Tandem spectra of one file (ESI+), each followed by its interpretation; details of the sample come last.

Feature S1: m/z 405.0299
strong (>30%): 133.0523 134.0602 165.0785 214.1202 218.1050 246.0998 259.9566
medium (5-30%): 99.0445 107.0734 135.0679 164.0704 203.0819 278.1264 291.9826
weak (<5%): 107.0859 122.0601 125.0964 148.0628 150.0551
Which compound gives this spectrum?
Low-mass fragments fit 134.0602 C8H8NO+, 99.0445 C5H7O2+. tR 456 s.

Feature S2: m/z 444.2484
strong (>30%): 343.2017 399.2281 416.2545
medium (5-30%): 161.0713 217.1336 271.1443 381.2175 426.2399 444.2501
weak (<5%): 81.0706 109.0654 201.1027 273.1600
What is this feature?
Best ion formula, uncertain: C24H34N3O5+. Estimated probability 0.79. tR 456 s.
Fragment ions: 161.0713 = C9H9N2O+; 217.1336 = C13H17N2O+; 271.1443 = C16H19N2O2+; 273.1600 = C16H21N2O2+; 343.2017 = C20H27N2O3+; 381.2175 = C23H29N2O3+ (loss of CH5NO2); 399.2281 = C23H31N2O4+ (loss of CH3NO); 416.2545 = C23H34N3O4+ (loss of CO); 426.2399 = C24H32N3O4+ (loss of H2O); 444.2501 = C24H34N3O5+ precursor

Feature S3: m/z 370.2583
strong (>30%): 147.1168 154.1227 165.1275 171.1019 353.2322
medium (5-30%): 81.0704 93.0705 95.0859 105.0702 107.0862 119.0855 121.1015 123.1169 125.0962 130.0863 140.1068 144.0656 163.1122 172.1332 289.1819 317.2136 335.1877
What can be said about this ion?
Best ion formula, uncertain: C20H36NO5+. Estimated probability 0.85. tR 459 s.
Fragment ions: 81.0704 = C6H9+; 93.0705 = C7H9+; 95.0859 = C7H11+; 105.0702 = C8H9+; 107.0862 = C8H11+; 119.0855 = C9H11+; 121.1015 = C9H13+; 123.1169 = C9H15+; 125.0962 = C8H13O+; 147.1168 = C11H15+; 154.1227 = C9H16NO+; 163.1122 = C11H15O+; 165.1275 = C11H17O+; 171.1019 = C9H15O3+; 172.1332 = C9H18NO2+

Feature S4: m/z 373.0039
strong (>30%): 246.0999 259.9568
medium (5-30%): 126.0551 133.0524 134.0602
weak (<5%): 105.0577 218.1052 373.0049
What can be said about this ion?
Low-mass fragments fit 134.0602 C8H8NO+, 126.0551 C6H8NO2+. tR 462 s.

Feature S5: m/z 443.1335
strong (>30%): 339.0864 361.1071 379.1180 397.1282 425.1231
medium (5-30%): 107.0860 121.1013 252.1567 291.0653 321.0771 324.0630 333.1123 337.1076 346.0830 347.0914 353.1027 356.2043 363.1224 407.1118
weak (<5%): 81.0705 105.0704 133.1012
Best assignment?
C23H23O9+; most likely C23H22O9 as [M+H]+. No structure assigned. Estimated probability 0.97. tR 469 s.
Fragment ions: 81.0705 = C6H9+; 105.0704 = C8H9+; 107.0860 = C8H11+; 121.1013 = C9H13+; 133.1012 = C10H13+; 291.0653 = C18H11O4+; 321.0771 = C19H13O5+; 333.1123 = C21H17O4+; 337.1076 = C20H17O5+; 339.0864 = C19H15O6+; 353.1027 = C20H17O6+ (loss of C3H6O3); 361.1071 = C22H17O5+ (loss of CH6O4); 379.1180 = C22H19O6+ (loss of CH2O2 + H2O); 397.1282 = C22H21O7+ (loss of CH2O2)

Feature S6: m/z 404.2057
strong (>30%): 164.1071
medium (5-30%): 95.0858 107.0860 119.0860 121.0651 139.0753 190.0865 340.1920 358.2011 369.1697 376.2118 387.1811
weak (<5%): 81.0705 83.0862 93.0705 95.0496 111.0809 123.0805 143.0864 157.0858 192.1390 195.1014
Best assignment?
Formula candidates: C22H30NO6+ 0.73. The first would be C22H29NO6 as [M+H]+. If C22H30NO6+: fragment formulas: 387.1811 C22H27O6+, 369.1697 C22H25O5+, 340.1920 C21H26NO3+, 195.1014 C11H15O3+, 192.1390 C12H18NO+, 190.0865 C11H12NO2+, 164.1071 C10H14NO+, 157.0858 C8H13O3+, 139.0753 C8H11O2+, 123.0805 C8H11O+, 121.0651 C8H9O+, 119.0860 C9H11+, 107.0860 C8H11+, 95.0858 C7H11+, 95.0496 C6H7O+, 83.0862 C6H11+, 81.0705 C6H9+. Mass differences fit CO to 376.2118. tR 470 s.

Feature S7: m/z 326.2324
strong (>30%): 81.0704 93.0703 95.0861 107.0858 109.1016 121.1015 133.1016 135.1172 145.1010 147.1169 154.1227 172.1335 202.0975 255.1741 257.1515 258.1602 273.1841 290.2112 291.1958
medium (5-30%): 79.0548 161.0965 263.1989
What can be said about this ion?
Ion formula C18H32NO4+; adduct and structure open. Estimated probability 0.93. tR 479 s.
Fragment ions: 79.0548 = C6H7+; 81.0704 = C6H9+; 93.0703 = C7H9+; 95.0861 = C7H11+; 107.0858 = C8H11+; 109.1016 = C8H13+; 121.1015 = C9H13+; 133.1016 = C10H13+; 135.1172 = C10H15+; 145.1010 = C11H13+; 147.1169 = C11H15+; 154.1227 = C9H16NO+; 161.0965 = C11H13O+; 172.1335 = C9H18NO2+; 255.1741 = C18H23O+ (loss of H9NO3); 291.1958 = C18H27O3+ (loss of H2O + NH3)

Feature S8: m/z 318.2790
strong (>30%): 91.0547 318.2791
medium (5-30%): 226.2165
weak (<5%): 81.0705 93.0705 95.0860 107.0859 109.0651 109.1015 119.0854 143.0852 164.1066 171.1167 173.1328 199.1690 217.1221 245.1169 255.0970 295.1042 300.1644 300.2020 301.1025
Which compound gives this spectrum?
C21H36NO+; most likely C21H36NO as [M]+. No structure assigned. Estimated probability 0.88. tR 480 s.
Fragment ions: 81.0705 = C6H9+; 91.0547 = C7H7+; 95.0860 = C7H11+; 164.1066 = C10H14NO+; 171.1167 = C13H15+; 226.2165 = C14H28NO+ (loss of C7H8); 318.2791 = C21H36NO+ precursor
Ranked candidates for C21H36NO [M]+: CC(=O)CCCCCCCCCC[N+](C)(C)Cc1ccccc1 (in silico) 0.18; other 0.82

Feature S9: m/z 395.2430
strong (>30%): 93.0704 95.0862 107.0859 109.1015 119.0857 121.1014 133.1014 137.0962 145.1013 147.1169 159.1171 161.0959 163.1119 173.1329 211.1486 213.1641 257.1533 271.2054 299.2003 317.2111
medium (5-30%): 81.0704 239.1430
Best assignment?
C22H35O6+; most likely C22H34O6 as [M+H]+. No structure assigned. Estimated probability 0.92. tR 491 s.
Fragment ions: 81.0704 = C6H9+; 93.0704 = C7H9+; 95.0862 = C7H11+; 107.0859 = C8H11+; 109.1015 = C8H13+; 119.0857 = C9H11+; 121.1014 = C9H13+; 133.1014 = C10H13+; 137.0962 = C9H13O+; 145.1013 = C11H13+; 147.1169 = C11H15+; 159.1171 = C12H15+; 161.0959 = C11H13O+; 163.1119 = C11H15O+; 173.1329 = C13H17+; 211.1486 = C16H19+; 213.1641 = C16H21+

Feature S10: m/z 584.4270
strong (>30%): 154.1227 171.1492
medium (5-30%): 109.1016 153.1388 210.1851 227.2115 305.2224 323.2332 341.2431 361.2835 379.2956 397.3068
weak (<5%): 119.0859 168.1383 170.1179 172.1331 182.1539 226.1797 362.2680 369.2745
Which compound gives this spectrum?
Best ion formula, uncertain: C31H58N3O7+. Estimated probability 0.62. tR 505 s.
Fragment ions: 109.1016 = C8H13+; 153.1388 = C9H17N2+; 154.1227 = C9H16NO+; 170.1179 = C9H16NO2+; 171.1492 = C9H19N2O+; 182.1539 = C11H20NO+; 210.1851 = C13H24NO+; 227.2115 = C13H27N2O+; 305.2224 = C18H29N2O2+; 323.2332 = C18H31N2O3+; 379.2956 = C22H39N2O3+; 397.3068 = C22H41N2O4+

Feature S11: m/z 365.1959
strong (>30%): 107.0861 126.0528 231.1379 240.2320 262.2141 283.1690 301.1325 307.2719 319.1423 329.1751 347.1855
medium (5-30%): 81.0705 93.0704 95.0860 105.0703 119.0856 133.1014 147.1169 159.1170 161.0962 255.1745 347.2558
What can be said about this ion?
C20H29O6+; most likely C20H28O6 as [M+H]+. No structure assigned. Estimated probability 0.85. tR 510 s.
Fragment ions: 81.0705 = C6H9+; 93.0704 = C7H9+; 95.0860 = C7H11+; 105.0703 = C8H9+; 107.0861 = C8H11+; 119.0856 = C9H11+; 133.1014 = C10H13+; 147.1169 = C11H15+; 159.1170 = C12H15+; 161.0962 = C11H13O+; 231.1379 = C15H19O2+; 255.1745 = C18H23O+; 329.1751 = C20H25O4+ (loss of 2 H2O); 347.1855 = C20H27O5+ (loss of H2O)

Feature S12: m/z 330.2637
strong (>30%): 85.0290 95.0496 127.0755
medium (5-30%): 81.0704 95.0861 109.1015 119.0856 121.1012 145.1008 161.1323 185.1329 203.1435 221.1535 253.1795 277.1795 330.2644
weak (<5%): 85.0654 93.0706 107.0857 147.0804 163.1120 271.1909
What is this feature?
C18H36NO4+; most likely C18H32O4 as [M+NH4]+. No structure assigned. Estimated probability 0.87. tR 519 s.
Fragment ions: 81.0704 = C6H9+; 85.0290 = C4H5O2+; 85.0654 = C5H9O+; 95.0496 = C6H7O+; 95.0861 = C7H11+; 107.0857 = C8H11+; 109.1015 = C8H13+; 119.0856 = C9H11+; 121.1012 = C9H13+; 127.0755 = C7H11O2+; 145.1008 = C11H13+; 147.0804 = C10H11O+; 161.1323 = C12H17+; 163.1120 = C11H15O+; 271.1909 = C15H27O4+ (loss of C3H9N); 330.2644 = C18H36NO4+ precursor

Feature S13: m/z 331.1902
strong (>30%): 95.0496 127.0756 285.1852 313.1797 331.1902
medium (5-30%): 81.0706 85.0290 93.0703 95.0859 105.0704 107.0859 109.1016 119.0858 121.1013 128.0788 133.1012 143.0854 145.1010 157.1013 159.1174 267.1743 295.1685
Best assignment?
Ion formula C20H27O4+; adduct and structure open. Estimated probability 0.99. tR 523 s.
Fragment ions: 81.0706 = C6H9+; 85.0290 = C4H5O2+; 93.0703 = C7H9+; 95.0496 = C6H7O+; 95.0859 = C7H11+; 105.0704 = C8H9+; 107.0859 = C8H11+; 109.1016 = C8H13+; 119.0858 = C9H11+; 121.1013 = C9H13+; 127.0756 = C7H11O2+; 133.1012 = C10H13+; 143.0854 = C11H11+; 145.1010 = C11H13+; 157.1013 = C12H13+; 159.1174 = C12H15+; 267.1743 = C19H23O+ (loss of CH2O2 + H2O); 285.1852 = C19H25O2+ (loss of CH2O2); 331.1902 = C20H27O4+ precursor

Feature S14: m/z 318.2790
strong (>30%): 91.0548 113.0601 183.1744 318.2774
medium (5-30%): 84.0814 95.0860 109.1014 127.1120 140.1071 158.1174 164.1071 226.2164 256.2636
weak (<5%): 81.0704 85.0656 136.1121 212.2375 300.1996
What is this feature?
Low-mass fragments fit 164.1071 C10H14NO+, 140.1071 C8H14NO+, 127.1120 C8H15O+, 113.0601 C6H9O2+, 109.1014 C8H13+, 95.0860 C7H11+, 91.0548 C7H7+, 84.0814 C5H10N+. Possible markers: 91.0548 (benzyl or tropylium). tR 533 s.

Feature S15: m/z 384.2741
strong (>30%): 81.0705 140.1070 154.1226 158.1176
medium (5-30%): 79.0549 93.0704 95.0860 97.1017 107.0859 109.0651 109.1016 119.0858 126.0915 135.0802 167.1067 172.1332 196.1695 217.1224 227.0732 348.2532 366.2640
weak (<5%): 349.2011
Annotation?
C21H38NO5+; most likely C21H37NO5 as [M+H]+. No structure assigned. This scan alone may not settle the call. Estimated probability 0.72. tR 541 s.
Fragment ions: 79.0549 = C6H7+; 81.0705 = C6H9+; 93.0704 = C7H9+; 95.0860 = C7H11+; 97.1017 = C7H13+; 107.0859 = C8H11+; 109.0651 = C7H9O+; 109.1016 = C8H13+; 119.0858 = C9H11+; 126.0915 = C7H12NO+; 135.0802 = C9H11O+; 140.1070 = C8H14NO+; 154.1226 = C9H16NO+; 158.1176 = C8H16NO2+; 167.1067 = C10H15O2+; 172.1332 = C9H18NO2+; 196.1695 = C12H22NO+; 366.2640 = C21H36NO4+ (loss of H2O)

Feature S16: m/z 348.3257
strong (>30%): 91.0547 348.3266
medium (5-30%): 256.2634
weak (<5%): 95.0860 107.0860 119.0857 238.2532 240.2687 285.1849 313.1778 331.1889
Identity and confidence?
C23H42NO+; most likely C23H42NO as [M]+. No structure assigned. Estimated probability 0.75. tR 542 s.
Fragment ions: 91.0547 = C7H7+; 119.0857 = C9H11+; 240.2687 = C16H34N+; 256.2634 = C16H34NO+ (loss of C7H8); 348.3266 = C23H42NO+ precursor

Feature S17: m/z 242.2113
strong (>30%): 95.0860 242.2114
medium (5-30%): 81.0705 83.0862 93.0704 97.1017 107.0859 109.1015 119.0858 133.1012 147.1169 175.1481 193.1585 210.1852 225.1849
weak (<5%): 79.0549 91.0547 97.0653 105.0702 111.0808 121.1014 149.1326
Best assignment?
[M+H]+ of C14H27NO2; a weak lead is methyl (Z)-13-aminotridec-8-enoate, COC(=O)CCCCCCC=CCCCCN or something close to it. Estimated probability 0.55. tR 556 s.
Fragment ions: 79.0549 = C6H7+; 81.0705 = C6H9+; 83.0862 = C6H11+; 91.0547 = C7H7+; 93.0704 = C7H9+; 95.0860 = C7H11+; 97.0653 = C6H9O+; 97.1017 = C7H13+; 105.0702 = C8H9+; 107.0859 = C8H11+; 109.1015 = C8H13+; 111.0808 = C7H11O+; 119.0858 = C9H11+; 121.1014 = C9H13+; 133.1012 = C10H13+; 147.1169 = C11H15+ (loss of C3H13NO2); 149.1326 = C11H17+ (loss of C3H11NO2); 175.1481 = C13H19+ (loss of CH9NO2); 193.1585 = C13H21O+ (loss of CH7NO); 210.1852 = C13H24NO+ (loss of CH4O); 225.1849 = C14H25O2+ (loss of NH3); 242.2114 = C14H28NO2+ precursor
Ranked candidates for C14H27NO2 [M+H]+: methyl (Z)-13-aminotridec-8-enoate, COC(=O)CCCCCCC=CCCCCN 0.55; other 0.45

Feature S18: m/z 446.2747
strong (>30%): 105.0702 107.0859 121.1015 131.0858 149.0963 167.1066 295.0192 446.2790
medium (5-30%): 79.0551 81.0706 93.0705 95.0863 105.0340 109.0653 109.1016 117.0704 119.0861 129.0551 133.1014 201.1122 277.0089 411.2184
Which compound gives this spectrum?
C22H40NO8+; most likely C22H36O8 as [M+NH4]+. No structure assigned. Estimated probability 0.85. tR 569 s.
Fragment ions: 79.0551 = C6H7+; 81.0706 = C6H9+; 93.0705 = C7H9+; 95.0863 = C7H11+; 105.0340 = C7H5O+; 105.0702 = C8H9+; 107.0859 = C8H11+; 109.0653 = C7H9O+; 109.1016 = C8H13+; 117.0704 = C9H9+; 119.0861 = C9H11+; 121.1015 = C9H13+; 129.0551 = C6H9O3+; 131.0858 = C10H11+; 133.1014 = C10H13+; 149.0963 = C10H13O+; 167.1066 = C10H15O2+; 201.1122 = C10H17O4+; 446.2790 = C22H40NO8+ precursor

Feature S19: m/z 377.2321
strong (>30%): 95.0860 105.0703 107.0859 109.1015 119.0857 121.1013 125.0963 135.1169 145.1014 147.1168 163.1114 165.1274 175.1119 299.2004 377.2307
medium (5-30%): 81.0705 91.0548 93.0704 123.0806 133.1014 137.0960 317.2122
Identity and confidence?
Mass differences fit C2H4O2 to 317.2122. Low-mass fragments fit 145.1014 C11H13+, 137.0960 C9H13O+, 135.1169 C10H15+, 133.1014 C10H13+, 125.0963 C8H13O+, 123.0806 C8H11O+, 121.1013 C9H13+, 119.0857 C9H11+, 109.1015 C8H13+, 107.0859 C8H11+, 105.0703 C8H9+, 95.0860 C7H11+, 93.0704 C7H9+, 91.0548 C7H7+, 81.0705 C6H9+. Possible markers: 91.0548 (benzyl or tropylium). tR 586 s.

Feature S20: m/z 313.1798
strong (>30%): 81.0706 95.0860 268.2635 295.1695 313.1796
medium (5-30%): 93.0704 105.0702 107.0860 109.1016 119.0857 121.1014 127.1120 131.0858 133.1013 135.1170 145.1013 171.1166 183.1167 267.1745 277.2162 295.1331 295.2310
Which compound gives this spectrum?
Ion formula C20H25O3+; adduct and structure open. Estimated probability 1.00. tR 589 s.
Fragment ions: 81.0706 = C6H9+; 93.0704 = C7H9+; 95.0860 = C7H11+; 105.0702 = C8H9+; 107.0860 = C8H11+; 109.1016 = C8H13+; 119.0857 = C9H11+; 121.1014 = C9H13+; 127.1120 = C8H15O+; 131.0858 = C10H11+; 133.1013 = C10H13+; 135.1170 = C10H15+; 145.1013 = C11H13+; 171.1166 = C13H15+; 183.1167 = C14H15+; 267.1745 = C19H23O+ (loss of CH2O2); 295.1695 = C20H23O2+ (loss of H2O); 313.1796 = C20H25O3+ precursor

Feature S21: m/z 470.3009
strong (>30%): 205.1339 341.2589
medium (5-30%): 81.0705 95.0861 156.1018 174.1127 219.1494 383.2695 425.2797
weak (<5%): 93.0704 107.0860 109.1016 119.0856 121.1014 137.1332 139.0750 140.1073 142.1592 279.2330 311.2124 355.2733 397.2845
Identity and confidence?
C27H40N3O4+; most likely C27H39N3O4 as [M+H]+. No structure assigned. Estimated probability 0.86. tR 589 s.
Fragment ions: 81.0705 = C6H9+; 93.0704 = C7H9+; 95.0861 = C7H11+; 107.0860 = C8H11+; 156.1018 = C8H14NO2+; 174.1127 = C8H16NO3+; 205.1339 = C12H17N2O+; 219.1494 = C13H19N2O+; 279.2330 = C18H31O2+; 311.2124 = C20H27N2O+; 341.2589 = C22H33N2O+; 383.2695 = C24H35N2O2+ (loss of C3H5NO2)
Ranked candidates for C27H39N3O4 [M+H]+: 2,3-seco-2,3-dioxo-lyngbyatoxin A, C=CC(C)(CCC=C(C)C)c1ccc2c(c1NC=O)C(=O)CC(CO)NC(=O)C(C(C)C)N2C 0.29; other 0.71

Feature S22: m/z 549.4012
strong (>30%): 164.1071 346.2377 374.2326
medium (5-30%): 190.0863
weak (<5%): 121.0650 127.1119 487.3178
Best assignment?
Best ion formula, uncertain: C30H53N4O5+. Estimated probability 0.56. tR 607 s.
Fragment ions: 164.1071 = C10H14NO+; 190.0863 = C11H12NO2+; 374.2326 = C20H30N4O3+•

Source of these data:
Source given for the study: environmental samples
Acquired on: Q Exactive
Preparation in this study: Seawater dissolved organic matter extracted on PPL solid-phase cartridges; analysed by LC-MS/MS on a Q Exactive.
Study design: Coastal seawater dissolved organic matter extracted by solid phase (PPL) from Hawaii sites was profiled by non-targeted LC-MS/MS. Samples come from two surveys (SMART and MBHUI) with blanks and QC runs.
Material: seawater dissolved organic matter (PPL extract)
Extract: PPL solid phase extraction
Setting: coastal survey (MBHUI)
Title: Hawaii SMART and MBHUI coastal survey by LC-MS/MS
